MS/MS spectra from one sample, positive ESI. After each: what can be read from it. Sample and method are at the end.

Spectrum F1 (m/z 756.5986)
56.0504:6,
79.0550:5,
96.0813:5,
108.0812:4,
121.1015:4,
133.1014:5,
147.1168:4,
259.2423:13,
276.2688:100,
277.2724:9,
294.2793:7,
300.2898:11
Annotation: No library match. No formula scored well. Small ions: 96.0813 C6H10N+. Eluted at 63.5 min.

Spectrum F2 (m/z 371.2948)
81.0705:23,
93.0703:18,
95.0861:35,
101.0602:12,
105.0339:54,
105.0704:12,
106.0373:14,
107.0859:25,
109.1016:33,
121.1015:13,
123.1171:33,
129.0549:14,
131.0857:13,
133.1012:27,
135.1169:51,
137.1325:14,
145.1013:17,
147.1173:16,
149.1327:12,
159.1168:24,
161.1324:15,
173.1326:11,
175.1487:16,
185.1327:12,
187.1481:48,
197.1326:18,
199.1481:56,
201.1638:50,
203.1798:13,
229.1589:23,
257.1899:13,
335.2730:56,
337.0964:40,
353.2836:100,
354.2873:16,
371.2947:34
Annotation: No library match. No formula scored well. Small ions: 173.1326 C13H17+, 161.1324 C12H17+, 159.1168 C12H15+, 149.1327 C11H17+, 147.1173 C11H15+, 145.1013 C11H13+, 137.1325 C10H17+, 135.1169 C10H15+, 133.1012 C10H13+, 131.0857 C10H11+, 129.0549 C6H9O3+, 123.1171 C9H15+, 121.1015 C9H13+, 109.1016 C8H13+, 107.0859 C8H11+, 105.0704 C8H9+, 101.0602 C5H9O2+, 95.0861 C7H11+, 93.0703 C7H9+. Eluted at 60.6 min.

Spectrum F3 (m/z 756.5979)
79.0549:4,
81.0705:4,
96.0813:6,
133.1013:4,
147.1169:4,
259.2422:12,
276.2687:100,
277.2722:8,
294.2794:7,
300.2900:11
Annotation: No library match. No formula scored well. Small ions: 96.0813 C6H10N+. Eluted at 62.8 min.

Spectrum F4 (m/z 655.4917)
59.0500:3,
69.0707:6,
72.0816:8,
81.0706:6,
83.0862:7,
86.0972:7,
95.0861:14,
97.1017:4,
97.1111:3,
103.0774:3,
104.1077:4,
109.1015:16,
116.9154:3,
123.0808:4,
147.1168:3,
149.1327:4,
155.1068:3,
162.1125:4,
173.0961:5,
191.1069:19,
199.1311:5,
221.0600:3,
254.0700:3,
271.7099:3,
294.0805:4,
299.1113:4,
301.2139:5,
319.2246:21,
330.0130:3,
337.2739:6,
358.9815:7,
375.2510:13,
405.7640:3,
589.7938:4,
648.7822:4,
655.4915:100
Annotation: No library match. No formula scored well. Small ions: 173.0961 C12H13O+, 162.1125 C7H16NO3+, 155.1068 C9H15O2+, 149.1327 C11H17+, 147.1168 C11H15+, 123.0808 C8H11O+, 109.1015 C8H13+, 97.1017 C7H13+, 95.0861 C7H11+. Eluted at 61.7 min.

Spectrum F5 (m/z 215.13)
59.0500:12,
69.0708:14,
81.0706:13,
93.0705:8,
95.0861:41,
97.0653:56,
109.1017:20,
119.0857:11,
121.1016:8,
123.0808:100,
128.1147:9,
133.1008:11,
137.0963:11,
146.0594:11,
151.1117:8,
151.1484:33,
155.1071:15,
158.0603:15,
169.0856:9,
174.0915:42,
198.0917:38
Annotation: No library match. No formula scored well. Small ions: 155.1071 C9H15O2+, 151.1484 C11H19+, 151.1117 C10H15O+, 137.0963 C9H13O+, 123.0808 C8H11O+, 121.1016 C9H13+, 109.1017 C8H13+, 97.0653 C6H9O+, 95.0861 C7H11+, 93.0705 C7H9+. Eluted at 61.8 min.

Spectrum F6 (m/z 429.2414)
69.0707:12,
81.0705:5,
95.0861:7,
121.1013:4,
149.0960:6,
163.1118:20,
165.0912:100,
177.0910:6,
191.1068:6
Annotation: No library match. No formula scored well. Small ions: 165.0912 C10H13O2+, 163.1118 C11H15O+, 149.0960 C10H13O+, 95.0861 C7H11+. Eluted at 64.1 min.

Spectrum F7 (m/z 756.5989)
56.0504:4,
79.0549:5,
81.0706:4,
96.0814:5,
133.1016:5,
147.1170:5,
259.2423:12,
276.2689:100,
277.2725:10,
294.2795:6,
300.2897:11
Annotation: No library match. No formula scored well. Small ions: 133.1016 C10H13+, 96.0814 C6H10N+. Eluted at 62.1 min.

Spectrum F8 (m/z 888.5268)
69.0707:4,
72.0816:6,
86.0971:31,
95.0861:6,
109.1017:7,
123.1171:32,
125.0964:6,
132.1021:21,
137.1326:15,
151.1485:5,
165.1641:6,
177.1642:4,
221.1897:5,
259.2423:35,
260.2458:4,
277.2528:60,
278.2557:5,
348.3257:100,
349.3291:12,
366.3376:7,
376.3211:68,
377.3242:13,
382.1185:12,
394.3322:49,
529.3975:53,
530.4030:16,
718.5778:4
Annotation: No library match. No formula scored well. Small ions: 165.1641 C12H21+, 151.1485 C11H19+, 137.1326 C10H17+, 132.1021 C6H14NO2+, 125.0964 C8H13O+, 123.1171 C9H15+, 109.1017 C8H13+, 95.0861 C7H11+, 86.0971 C5H12N+. Commonly read as 86.0971 (leucine or isoleucine immonium), though other structures fit. Eluted at 62.8 min.

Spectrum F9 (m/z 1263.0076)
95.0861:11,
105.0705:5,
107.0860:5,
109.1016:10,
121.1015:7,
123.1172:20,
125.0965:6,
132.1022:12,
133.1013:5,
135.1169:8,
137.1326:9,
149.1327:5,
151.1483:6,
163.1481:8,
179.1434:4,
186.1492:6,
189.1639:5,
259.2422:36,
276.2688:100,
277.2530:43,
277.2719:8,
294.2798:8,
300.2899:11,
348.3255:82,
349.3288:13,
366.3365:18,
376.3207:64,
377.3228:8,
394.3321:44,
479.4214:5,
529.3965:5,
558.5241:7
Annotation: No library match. No formula scored well. Small ions: 163.1481 C12H19+, 151.1483 C11H19+, 137.1326 C10H17+, 135.1169 C10H15+, 133.1013 C10H13+, 132.1022 C6H14NO2+, 125.0965 C8H13O+, 123.1172 C9H15+, 121.1015 C9H13+, 109.1016 C8H13+, 107.0860 C8H11+, 95.0861 C7H11+. Eluted at 62.6 min.

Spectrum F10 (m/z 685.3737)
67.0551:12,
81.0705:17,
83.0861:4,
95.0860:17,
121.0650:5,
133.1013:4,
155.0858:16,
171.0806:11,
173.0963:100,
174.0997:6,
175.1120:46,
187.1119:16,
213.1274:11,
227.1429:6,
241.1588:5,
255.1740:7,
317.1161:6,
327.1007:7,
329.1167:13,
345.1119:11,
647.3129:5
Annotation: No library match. No formula scored well. Small ions: 155.0858 C12H11+, 121.0650 C8H9O+, 95.0860 C7H11+. Eluted at 60.1 min.

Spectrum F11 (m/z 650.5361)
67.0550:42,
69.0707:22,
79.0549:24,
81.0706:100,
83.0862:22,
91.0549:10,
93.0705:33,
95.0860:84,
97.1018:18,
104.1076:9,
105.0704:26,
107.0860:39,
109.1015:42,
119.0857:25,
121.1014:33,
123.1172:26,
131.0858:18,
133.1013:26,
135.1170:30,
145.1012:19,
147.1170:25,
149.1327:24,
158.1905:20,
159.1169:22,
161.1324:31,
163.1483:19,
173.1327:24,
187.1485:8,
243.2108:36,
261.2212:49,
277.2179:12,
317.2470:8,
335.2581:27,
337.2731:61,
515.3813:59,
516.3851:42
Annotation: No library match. No formula scored well. Small ions: 173.1327 C13H17+, 163.1483 C12H19+, 161.1324 C12H17+, 159.1169 C12H15+, 158.1905 C10H24N+, 149.1327 C11H17+, 147.1170 C11H15+, 145.1012 C11H13+, 135.1170 C10H15+, 133.1013 C10H13+, 131.0858 C10H11+, 123.1172 C9H15+, 121.1014 C9H13+, 119.0857 C9H11+, 109.1015 C8H13+, 107.0860 C8H11+, 105.0704 C8H9+, 104.1076 C5H14NO+, 97.1018 C7H13+, 95.0860 C7H11+, 93.0705 C7H9+. Eluted at 61.4 min.

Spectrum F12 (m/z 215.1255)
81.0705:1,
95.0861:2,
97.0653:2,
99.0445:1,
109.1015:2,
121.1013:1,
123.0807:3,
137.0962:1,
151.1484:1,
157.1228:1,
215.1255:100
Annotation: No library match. No formula scored well. Eluted at 59.4 min.

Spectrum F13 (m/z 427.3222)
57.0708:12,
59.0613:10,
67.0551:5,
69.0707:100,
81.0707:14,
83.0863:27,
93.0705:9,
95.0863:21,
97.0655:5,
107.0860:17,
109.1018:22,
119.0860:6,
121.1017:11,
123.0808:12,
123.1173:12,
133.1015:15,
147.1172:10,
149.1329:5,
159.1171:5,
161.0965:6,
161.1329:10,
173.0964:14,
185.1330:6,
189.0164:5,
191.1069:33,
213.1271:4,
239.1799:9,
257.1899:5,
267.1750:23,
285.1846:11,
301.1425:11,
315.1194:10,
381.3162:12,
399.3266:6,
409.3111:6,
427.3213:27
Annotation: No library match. No formula scored well. Small ions: 161.1329 C12H17+, 149.1329 C11H17+, 147.1172 C11H15+, 133.1015 C10H13+, 123.1173 C9H15+, 123.0808 C8H11O+, 121.1017 C9H13+, 119.0860 C9H11+, 109.1018 C8H13+, 107.0860 C8H11+, 93.0705 C7H9+. Eluted at 60.8 min.

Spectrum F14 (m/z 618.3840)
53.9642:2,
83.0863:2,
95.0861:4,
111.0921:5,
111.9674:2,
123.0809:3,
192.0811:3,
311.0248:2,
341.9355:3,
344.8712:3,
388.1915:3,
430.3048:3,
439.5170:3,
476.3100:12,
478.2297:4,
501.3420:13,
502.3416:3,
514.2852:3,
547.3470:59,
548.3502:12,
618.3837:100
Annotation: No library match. No formula scored well. Small ions: 111.0921 C6H11N2+, 95.0861 C7H11+. Eluted at 63.0 min.

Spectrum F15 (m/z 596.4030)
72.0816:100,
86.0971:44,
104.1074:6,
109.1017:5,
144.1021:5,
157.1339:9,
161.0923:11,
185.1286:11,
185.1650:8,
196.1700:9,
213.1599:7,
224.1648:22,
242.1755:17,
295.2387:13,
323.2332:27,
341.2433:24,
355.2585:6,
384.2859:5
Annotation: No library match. No formula scored well. Small ions: 161.0923 C6H13N2O3+, 157.1339 C8H17N2O+, 109.1017 C8H13+, 104.1074 C5H14NO+. Eluted at 60.8 min.

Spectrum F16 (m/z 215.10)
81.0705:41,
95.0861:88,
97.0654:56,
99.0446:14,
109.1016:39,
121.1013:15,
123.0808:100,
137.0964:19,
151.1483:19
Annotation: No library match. No formula scored well. Eluted at 61.4 min.

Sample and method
Organism: Aspergillus terreus
MS platform: Q Exactive
Title: FAC-MS A terreus
Tags: FAC-MS
